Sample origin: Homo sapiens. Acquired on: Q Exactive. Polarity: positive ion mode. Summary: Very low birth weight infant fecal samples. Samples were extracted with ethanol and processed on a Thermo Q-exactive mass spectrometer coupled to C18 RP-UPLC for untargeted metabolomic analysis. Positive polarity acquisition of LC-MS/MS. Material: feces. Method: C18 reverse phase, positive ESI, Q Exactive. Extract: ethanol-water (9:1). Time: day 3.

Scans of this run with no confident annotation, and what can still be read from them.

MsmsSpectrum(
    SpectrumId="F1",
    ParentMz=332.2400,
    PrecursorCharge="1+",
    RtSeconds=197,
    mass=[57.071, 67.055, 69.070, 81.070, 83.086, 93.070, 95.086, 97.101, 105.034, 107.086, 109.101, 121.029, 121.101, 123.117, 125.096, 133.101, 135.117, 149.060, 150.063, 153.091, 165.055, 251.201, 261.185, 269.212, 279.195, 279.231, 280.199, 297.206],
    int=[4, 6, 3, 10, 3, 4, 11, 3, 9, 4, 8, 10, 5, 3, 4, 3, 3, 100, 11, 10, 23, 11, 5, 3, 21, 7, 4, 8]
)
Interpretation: By mass alone: 121.101 C9H13+, 109.101 C8H13+, 95.086 C7H11+, 81.070 C6H9+, 67.055 C5H7+.

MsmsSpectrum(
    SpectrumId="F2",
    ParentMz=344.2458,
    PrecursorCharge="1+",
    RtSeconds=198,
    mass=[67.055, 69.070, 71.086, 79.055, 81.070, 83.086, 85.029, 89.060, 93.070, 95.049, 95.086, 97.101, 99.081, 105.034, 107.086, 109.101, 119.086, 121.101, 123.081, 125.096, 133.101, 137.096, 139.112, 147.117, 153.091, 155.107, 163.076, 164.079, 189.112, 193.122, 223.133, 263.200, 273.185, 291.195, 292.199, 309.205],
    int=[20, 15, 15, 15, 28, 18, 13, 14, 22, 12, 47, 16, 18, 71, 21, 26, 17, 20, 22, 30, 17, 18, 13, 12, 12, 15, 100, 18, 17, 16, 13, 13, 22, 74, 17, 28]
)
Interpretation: Ion C18H34NO5+, likely [M+NH4]+ of C18H30O5; structure open. Estimated probability 0.76.
Peaks: 67.055: C5H7+; 69.070: C5H9+; 71.086: C5H11+; 79.055: C6H7+; 81.070: C6H9+; 83.086: C6H11+; 85.029: C4H5O2+; 93.070: C7H9+; 95.049: C6H7O+; 95.086: C7H11+; 97.101: C7H13+; 99.081: C6H11O+; 105.034: C7H5O+; 107.086: C8H11+; 109.101: C8H13+; 119.086: C9H11+; 121.101: C9H13+; 123.081: C8H11O+; 125.096: C8H13O+; 133.101: C10H13+; 137.096: C9H13O+; 139.112: C9H15O+; 147.117: C11H15+ (C7H19NO5 lost); 153.091: C9H13O2+ (C9H21NO3 lost); 155.107: C9H15O2+ (C9H19NO3 lost); 163.076: C10H11O2+ (C8H23NO3 lost); 189.112: C9H17O4+ (C9H17NO lost); 263.200: C17H27O2+ (CH7NO3 lost); 273.185: C18H25O2+ (H9NO3 lost); 291.195: C18H27O3+ (2 H2O + NH3 lost); 309.205: C18H29O4+ (H2O + NH3 lost)

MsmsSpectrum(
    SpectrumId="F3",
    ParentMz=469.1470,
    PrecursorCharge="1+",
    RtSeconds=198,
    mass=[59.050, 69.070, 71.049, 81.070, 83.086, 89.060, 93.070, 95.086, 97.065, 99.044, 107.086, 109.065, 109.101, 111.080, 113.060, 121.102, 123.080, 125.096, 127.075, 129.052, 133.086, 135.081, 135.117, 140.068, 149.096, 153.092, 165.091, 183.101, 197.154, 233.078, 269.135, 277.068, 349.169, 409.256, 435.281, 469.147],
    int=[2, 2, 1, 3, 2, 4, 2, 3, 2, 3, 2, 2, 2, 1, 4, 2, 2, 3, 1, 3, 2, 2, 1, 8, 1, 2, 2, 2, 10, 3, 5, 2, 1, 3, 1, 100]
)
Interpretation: Ion formula probably C23H26NaO9+. Estimated probability 0.51.
Peaks: 59.050: C3H7O+; 69.070: C5H9+; 71.049: C4H7O+; 81.070: C6H9+; 83.086: C6H11+; 89.060: C4H9O2+; 93.070: C7H9+; 95.086: C7H11+; 97.065: C6H9O+; 99.044: C5H7O2+; 107.086: C8H11+; 109.065: C7H9O+; 109.101: C8H13+; 111.080: C7H11O+; 113.060: C6H9O2+; 121.102: C9H13+; 123.080: C8H11O+; 125.096: C8H13O+; 127.075: C7H11O2+; 129.052: C4H10NaO3+; 133.086: C6H13O3+; 135.081: C9H11O+; 135.117: C10H15+; 149.096: C10H13O+; 153.092: C9H13O2+; 165.091: C10H13O2+; 183.101: C10H15O3+; 197.154: C12H21O2+; 233.078: C11H14NaO4+; 277.068: C12H14NaO6+ (C11H12O3 lost); 469.147: C23H26NaO9+ precursor

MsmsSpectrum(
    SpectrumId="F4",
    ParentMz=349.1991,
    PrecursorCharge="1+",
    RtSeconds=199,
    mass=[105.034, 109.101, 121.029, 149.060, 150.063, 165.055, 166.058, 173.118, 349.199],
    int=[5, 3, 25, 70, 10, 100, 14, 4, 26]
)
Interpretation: Ion formula probably C20H29O5+. This scan alone may not settle the call. Estimated probability 0.70.
Peaks: 105.034: C7H5O+; 121.029: C7H5O2+; 149.060: C9H9O2+; 165.055: C9H9O3+ (C11H20O2 lost); 173.118: C9H17O3+ (C11H12O2 lost); 349.199: C20H29O5+ precursor

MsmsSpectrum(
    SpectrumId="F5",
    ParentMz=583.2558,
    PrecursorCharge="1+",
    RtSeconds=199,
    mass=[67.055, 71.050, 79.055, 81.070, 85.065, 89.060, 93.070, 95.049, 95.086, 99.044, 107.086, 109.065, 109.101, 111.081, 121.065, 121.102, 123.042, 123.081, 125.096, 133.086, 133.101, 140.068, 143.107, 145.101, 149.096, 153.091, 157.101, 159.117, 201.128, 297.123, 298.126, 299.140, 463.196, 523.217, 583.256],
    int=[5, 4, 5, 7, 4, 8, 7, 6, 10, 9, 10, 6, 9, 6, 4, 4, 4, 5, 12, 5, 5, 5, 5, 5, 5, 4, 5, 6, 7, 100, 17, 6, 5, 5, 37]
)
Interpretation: Ion formula probably C33H35N4O6+. Estimated probability 0.81.
Peaks: 67.055: C5H7+; 71.050: C4H7O+; 79.055: C6H7+; 81.070: C6H9+; 85.065: C5H9O+; 93.070: C7H9+; 95.049: C6H7O+; 95.086: C7H11+; 99.044: C5H7O2+; 107.086: C8H11+; 109.065: C7H9O+; 109.101: C8H13+; 111.081: C7H11O+; 121.065: C8H9O+; 121.102: C9H13+; 123.081: C8H11O+; 125.096: C8H13O+; 133.101: C10H13+; 143.107: C8H15O2+; 145.101: C11H13+; 149.096: C10H13O+; 153.091: C9H13O2+; 157.101: C12H13+; 159.117: C12H15+; 201.128: C14H17O+; 297.123: C17H17N2O3+; 299.140: C17H19N2O3+; 463.196: C25H27N4O5+ (C8H8O lost); 583.256: C33H35N4O6+ precursor

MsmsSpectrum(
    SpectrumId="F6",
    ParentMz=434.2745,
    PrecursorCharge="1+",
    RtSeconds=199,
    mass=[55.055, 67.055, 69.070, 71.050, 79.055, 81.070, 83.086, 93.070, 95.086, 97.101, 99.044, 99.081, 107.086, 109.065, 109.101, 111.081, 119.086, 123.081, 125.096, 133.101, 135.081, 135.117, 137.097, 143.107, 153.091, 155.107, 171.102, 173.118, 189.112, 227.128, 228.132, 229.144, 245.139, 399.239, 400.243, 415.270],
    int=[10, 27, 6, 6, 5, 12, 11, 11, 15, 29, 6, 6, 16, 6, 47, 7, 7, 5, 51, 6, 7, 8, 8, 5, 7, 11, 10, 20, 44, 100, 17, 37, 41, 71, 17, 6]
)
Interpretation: Ion C21H40NO8+, likely [M+NH4]+ of C21H36O8; structure open. Estimated probability 0.98.
Peaks: 55.055: C4H7+; 67.055: C5H7+; 69.070: C5H9+; 71.050: C4H7O+; 79.055: C6H7+; 81.070: C6H9+; 83.086: C6H11+; 93.070: C7H9+; 95.086: C7H11+; 97.101: C7H13+; 99.044: C5H7O2+; 99.081: C6H11O+; 107.086: C8H11+; 109.065: C7H9O+; 109.101: C8H13+; 111.081: C7H11O+; 119.086: C9H11+; 123.081: C8H11O+; 125.096: C8H13O+; 133.101: C10H13+; 135.081: C9H11O+; 135.117: C10H15+; 137.097: C9H13O+; 143.107: C8H15O2+; 153.091: C9H13O2+; 155.107: C9H15O2+; 171.102: C9H15O3+; 173.118: C9H17O3+; 189.112: C9H17O4+; 227.128: C12H19O4+; 229.144: C12H21O4+; 245.139: C12H21O5+ (C9H19NO3 lost); 399.239: C21H35O7+ (H2O + NH3 lost)

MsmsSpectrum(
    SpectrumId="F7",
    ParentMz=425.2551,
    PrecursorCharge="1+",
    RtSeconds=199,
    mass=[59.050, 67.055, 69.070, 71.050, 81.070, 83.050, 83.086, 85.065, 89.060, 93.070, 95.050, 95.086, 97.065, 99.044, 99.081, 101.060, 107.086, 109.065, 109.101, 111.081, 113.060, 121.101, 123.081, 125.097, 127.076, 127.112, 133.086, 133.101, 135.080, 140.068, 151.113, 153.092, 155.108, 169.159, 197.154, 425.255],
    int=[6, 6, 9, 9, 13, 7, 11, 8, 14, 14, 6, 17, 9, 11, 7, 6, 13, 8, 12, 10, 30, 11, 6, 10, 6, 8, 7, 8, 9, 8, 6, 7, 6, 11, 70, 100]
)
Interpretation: Ion C23H37O7+, likely [M+H]+ of C23H36O7; structure open. Estimated probability 0.76.
Peaks: 59.050: C3H7O+; 67.055: C5H7+; 69.070: C5H9+; 71.050: C4H7O+; 81.070: C6H9+; 83.050: C5H7O+; 83.086: C6H11+; 85.065: C5H9O+; 89.060: C4H9O2+; 93.070: C7H9+; 95.050: C6H7O+; 95.086: C7H11+; 97.065: C6H9O+; 99.044: C5H7O2+; 99.081: C6H11O+; 101.060: C5H9O2+; 107.086: C8H11+; 109.065: C7H9O+; 109.101: C8H13+; 111.081: C7H11O+; 113.060: C6H9O2+; 121.101: C9H13+; 123.081: C8H11O+; 125.097: C8H13O+; 127.076: C7H11O2+; 127.112: C8H15O+; 133.086: C6H13O3+; 133.101: C10H13+; 135.080: C9H11O+; 151.113: C10H15O+; 153.092: C9H13O2+; 155.108: C9H15O2+; 169.159: C11H21O+; 197.154: C12H21O2+; 425.255: C23H37O7+ precursor

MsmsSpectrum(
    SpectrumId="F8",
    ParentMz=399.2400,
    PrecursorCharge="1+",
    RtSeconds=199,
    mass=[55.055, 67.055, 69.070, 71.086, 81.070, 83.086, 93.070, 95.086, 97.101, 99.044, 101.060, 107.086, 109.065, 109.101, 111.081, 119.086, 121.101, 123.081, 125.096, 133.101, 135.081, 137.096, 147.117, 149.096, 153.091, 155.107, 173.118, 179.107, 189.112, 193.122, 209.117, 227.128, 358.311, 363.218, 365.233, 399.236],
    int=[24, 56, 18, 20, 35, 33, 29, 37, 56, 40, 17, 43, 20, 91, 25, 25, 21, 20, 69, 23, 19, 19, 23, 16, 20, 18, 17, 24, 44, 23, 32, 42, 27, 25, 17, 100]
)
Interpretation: Ion formula probably C21H35O7+. This scan alone may not settle the call. Estimated probability 0.76.
Peaks: 55.055: C4H7+; 67.055: C5H7+; 69.070: C5H9+; 71.086: C5H11+; 81.070: C6H9+; 83.086: C6H11+; 93.070: C7H9+; 95.086: C7H11+; 97.101: C7H13+; 99.044: C5H7O2+; 101.060: C5H9O2+; 107.086: C8H11+; 109.065: C7H9O+; 109.101: C8H13+; 111.081: C7H11O+; 119.086: C9H11+; 121.101: C9H13+; 123.081: C8H11O+; 125.096: C8H13O+; 133.101: C10H13+; 135.081: C9H11O+; 137.096: C9H13O+; 147.117: C11H15+; 149.096: C10H13O+; 153.091: C9H13O2+; 155.107: C9H15O2+; 173.118: C9H17O3+; 179.107: C11H15O2+; 189.112: C9H17O4+; 193.122: C12H17O2+; 209.117: C12H17O3+ (C9H18O4 lost); 227.128: C12H19O4+ (C9H16O3 lost); 363.218: C21H31O5+ (2 H2O lost); 399.236: C21H35O7+ precursor

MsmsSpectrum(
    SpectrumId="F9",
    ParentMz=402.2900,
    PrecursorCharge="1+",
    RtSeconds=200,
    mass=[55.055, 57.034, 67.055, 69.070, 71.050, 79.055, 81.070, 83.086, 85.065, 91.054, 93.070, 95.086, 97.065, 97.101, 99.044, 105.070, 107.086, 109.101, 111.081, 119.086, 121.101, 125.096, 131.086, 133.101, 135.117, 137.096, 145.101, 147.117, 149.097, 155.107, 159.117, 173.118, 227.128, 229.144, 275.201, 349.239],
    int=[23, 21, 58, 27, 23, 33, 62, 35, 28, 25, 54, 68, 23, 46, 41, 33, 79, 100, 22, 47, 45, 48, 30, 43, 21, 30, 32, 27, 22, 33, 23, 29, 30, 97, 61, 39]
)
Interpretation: By mass alone: 159.117 C12H15+, 149.097 C10H13O+, 147.117 C11H15+, 145.101 C11H13+, 135.117 C10H15+, 133.101 C10H13+, 131.086 C10H11+, 121.101 C9H13+, 119.086 C9H11+, 109.101 C8H13+, 107.086 C8H11+, 105.070 C8H9+, 97.101 C7H13+, 95.086 C7H11+, 93.070 C7H9+, 91.054 C7H7+, 85.065 C5H9O+, 83.086 C6H11+, 81.070 C6H9+, 79.055 C6H7+, 71.050 C4H7O+, 69.070 C5H9+, 67.055 C5H7+, 57.034 C3H5O+, 55.055 C4H7+. Often a marker: 91.054 (benzyl or tropylium); isomers are possible.

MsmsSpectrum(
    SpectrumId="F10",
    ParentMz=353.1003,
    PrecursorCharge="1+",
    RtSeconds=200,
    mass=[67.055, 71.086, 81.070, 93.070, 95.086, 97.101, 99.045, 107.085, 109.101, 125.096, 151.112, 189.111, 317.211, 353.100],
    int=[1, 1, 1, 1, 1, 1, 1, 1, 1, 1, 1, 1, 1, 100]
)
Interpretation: Ion C18H18NaO6+, likely [M+Na]+ of C18H18O6; structure open. Estimated probability 0.75.
Peaks: 67.055: C5H7+; 71.086: C5H11+; 81.070: C6H9+; 93.070: C7H9+; 95.086: C7H11+; 97.101: C7H13+; 99.045: C5H7O2+; 107.085: C8H11+; 109.101: C8H13+; 125.096: C8H13O+; 151.112: C10H15O+; 353.100: C18H18NaO6+ precursor

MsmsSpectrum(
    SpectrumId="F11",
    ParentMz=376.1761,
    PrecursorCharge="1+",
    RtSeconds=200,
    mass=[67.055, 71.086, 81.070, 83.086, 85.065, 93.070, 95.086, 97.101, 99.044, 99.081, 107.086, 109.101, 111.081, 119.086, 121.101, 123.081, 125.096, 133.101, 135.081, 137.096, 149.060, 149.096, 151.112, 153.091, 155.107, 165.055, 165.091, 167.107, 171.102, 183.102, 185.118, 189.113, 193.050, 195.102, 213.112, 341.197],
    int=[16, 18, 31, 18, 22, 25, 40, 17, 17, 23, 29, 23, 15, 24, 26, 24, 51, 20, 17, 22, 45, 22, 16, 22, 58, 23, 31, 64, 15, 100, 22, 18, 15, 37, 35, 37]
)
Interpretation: Ion formula probably C20H26NO6+. This scan alone may not settle the call. Estimated probability 0.80.
Peaks: 67.055: C5H7+; 71.086: C5H11+; 81.070: C6H9+; 83.086: C6H11+; 85.065: C5H9O+; 93.070: C7H9+; 95.086: C7H11+; 97.101: C7H13+; 99.044: C5H7O2+; 99.081: C6H11O+; 107.086: C8H11+; 109.101: C8H13+; 111.081: C7H11O+; 119.086: C9H11+; 121.101: C9H13+; 123.081: C8H11O+; 125.096: C8H13O+; 133.101: C10H13+; 135.081: C9H11O+; 137.096: C9H13O+; 149.060: C9H9O2+; 149.096: C10H13O+; 151.112: C10H15O+; 153.091: C9H13O2+; 155.107: C9H15O2+; 165.055: C9H9O3+; 165.091: C10H13O2+; 167.107: C10H15O2+; 171.102: C9H15O3+; 183.102: C10H15O3+ (C10H11NO3 lost); 185.118: C10H17O3+ (C10H9NO3 lost); 189.113: C9H17O4+ (C11H9NO2 lost); 193.050: C10H9O4+ (C10H17NO2 lost); 195.102: C11H15O3+ (C9H11NO3 lost); 213.112: C11H17O4+ (C9H9NO2 lost)

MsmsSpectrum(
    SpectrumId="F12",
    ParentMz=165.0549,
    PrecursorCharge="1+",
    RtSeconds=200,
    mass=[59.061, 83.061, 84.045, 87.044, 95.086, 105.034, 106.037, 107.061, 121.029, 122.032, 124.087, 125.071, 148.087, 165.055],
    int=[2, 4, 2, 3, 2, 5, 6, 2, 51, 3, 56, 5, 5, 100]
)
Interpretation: Ion formula probably C9H9O3+.

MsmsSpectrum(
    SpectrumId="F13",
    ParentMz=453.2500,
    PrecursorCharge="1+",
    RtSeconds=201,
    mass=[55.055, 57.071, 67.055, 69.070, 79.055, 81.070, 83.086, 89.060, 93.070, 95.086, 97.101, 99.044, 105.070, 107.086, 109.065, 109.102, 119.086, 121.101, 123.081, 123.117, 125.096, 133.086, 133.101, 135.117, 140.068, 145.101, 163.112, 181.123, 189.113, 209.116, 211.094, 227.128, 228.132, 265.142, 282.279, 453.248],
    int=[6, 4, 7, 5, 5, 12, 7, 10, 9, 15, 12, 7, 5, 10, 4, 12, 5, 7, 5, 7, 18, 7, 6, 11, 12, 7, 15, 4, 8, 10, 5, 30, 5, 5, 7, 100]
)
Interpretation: Ion formula probably C24H37O8+. Another ion of the same compound would help confirm this. Estimated probability 0.85.
Peaks: 55.055: C4H7+; 57.071: C4H9+; 67.055: C5H7+; 69.070: C5H9+; 79.055: C6H7+; 81.070: C6H9+; 83.086: C6H11+; 89.060: C4H9O2+; 93.070: C7H9+; 95.086: C7H11+; 97.101: C7H13+; 99.044: C5H7O2+; 105.070: C8H9+; 107.086: C8H11+; 109.065: C7H9O+; 109.102: C8H13+; 119.086: C9H11+; 121.101: C9H13+; 123.081: C8H11O+; 123.117: C9H15+; 125.096: C8H13O+; 133.086: C6H13O3+; 133.101: C10H13+; 135.117: C10H15+; 145.101: C11H13+; 163.112: C11H15O+; 181.123: C11H17O2+; 189.113: C9H17O4+; 227.128: C12H19O4+; 453.248: C24H37O8+ precursor

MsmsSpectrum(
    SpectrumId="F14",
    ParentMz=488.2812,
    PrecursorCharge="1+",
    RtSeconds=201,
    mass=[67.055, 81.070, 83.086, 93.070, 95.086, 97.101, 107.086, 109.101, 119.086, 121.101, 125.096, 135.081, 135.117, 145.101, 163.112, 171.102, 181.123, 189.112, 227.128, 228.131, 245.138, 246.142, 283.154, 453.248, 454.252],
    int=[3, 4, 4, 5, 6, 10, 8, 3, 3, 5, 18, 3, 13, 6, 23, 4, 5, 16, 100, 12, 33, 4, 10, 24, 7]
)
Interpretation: Ion formula probably C26H43NNaO4S+. Another ion of the same compound would help confirm this. Estimated probability 0.61.
Peaks: 81.070: C6H9+; 93.070: C7H9+; 95.086: C7H11+; 97.101: C7H13+; 107.086: C8H11+; 121.101: C9H13+; 125.096: C8H13O+; 135.117: C10H15+; 145.101: C11H13+; 163.112: C11H15O+; 171.102: C9H15O3+; 181.123: C11H17O2+; 189.112: C9H17O4+; 227.128: C12H19O4+; 245.138: C13H20NNaO2+•; 283.154: C16H22NNaO2+•

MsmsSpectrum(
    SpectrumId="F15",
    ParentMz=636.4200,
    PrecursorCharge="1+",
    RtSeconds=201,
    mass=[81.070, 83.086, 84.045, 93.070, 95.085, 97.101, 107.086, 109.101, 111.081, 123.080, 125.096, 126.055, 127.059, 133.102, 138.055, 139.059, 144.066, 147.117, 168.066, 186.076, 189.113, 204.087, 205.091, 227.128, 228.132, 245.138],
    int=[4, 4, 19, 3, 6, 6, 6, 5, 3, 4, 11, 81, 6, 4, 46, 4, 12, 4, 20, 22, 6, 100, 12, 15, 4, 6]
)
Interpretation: Tentative formulas, best first: C32H59N3NaO8+ (score 0.19, explains 92%). By mass alone: 144.066 C6H10NO3+, 109.101 C8H13+, 107.086 C8H11+, 97.101 C7H13+, 95.085 C7H11+, 84.045 C4H6NO+. Often a marker: 84.045 (glutamate or glutamine fragment); isomers are possible.

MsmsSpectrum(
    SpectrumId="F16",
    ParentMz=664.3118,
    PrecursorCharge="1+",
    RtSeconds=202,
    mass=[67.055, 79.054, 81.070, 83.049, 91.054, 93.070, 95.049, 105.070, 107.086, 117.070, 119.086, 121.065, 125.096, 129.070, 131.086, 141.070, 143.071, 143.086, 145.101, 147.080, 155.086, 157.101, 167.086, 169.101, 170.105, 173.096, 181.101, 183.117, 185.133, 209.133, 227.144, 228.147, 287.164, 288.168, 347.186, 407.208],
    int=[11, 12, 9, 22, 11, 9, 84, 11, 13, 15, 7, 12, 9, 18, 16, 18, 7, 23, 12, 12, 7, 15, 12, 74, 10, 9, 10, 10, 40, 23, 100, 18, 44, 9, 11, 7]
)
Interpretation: Ion formula probably C37H46NO10+. This scan alone may not settle the call. Estimated probability 0.64.
Peaks: 67.055: C5H7+; 79.054: C6H7+; 81.070: C6H9+; 83.049: C5H7O+; 91.054: C7H7+; 93.070: C7H9+; 95.049: C6H7O+; 105.070: C8H9+; 107.086: C8H11+; 117.070: C9H9+; 119.086: C9H11+; 121.065: C8H9O+; 125.096: C8H13O+; 129.070: C10H9+; 131.086: C10H11+; 141.070: C11H9+; 143.071: C7H11O3+; 143.086: C11H11+; 145.101: C11H13+; 147.080: C10H11O+; 155.086: C12H11+; 157.101: C12H13+; 167.086: C13H11+; 169.101: C13H13+; 173.096: C12H13O+; 181.101: C14H13+; 183.117: C14H15+; 185.133: C14H17+; 209.133: C16H17+; 227.144: C16H19O+; 287.164: C18H23O3+; 347.186: C20H27O5+; 407.208: C22H31O7+
